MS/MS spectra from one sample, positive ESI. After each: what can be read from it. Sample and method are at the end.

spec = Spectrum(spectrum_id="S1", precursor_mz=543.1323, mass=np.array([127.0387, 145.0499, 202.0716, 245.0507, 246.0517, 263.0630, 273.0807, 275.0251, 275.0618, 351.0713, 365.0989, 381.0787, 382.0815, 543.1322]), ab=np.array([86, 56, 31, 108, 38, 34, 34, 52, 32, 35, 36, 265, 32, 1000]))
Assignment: Precursor loses C6H10O5 to 381.0787. Small ions: 127.0387 C6H7O3+. tR 15 s.

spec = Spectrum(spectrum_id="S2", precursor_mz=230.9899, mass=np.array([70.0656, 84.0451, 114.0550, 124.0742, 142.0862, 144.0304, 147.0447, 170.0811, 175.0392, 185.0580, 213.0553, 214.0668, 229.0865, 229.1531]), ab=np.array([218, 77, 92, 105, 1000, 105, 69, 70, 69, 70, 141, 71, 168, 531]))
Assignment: Unassigned. tR 20 s.

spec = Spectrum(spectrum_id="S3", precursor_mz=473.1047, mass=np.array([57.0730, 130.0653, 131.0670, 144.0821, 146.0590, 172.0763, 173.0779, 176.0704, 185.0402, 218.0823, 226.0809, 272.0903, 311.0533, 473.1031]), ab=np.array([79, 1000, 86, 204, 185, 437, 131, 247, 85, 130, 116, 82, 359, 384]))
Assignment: Small ions: 130.0653 C9H8N+. tR 186 s.

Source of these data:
Source given for the study: food metagenome
Instrument: maXis
Run details: material: corn-soy blend plus; method: C18 RP-UHPLC maXis positive; extract: methanol
Project: Peanut powders and RUSF
Tags: food
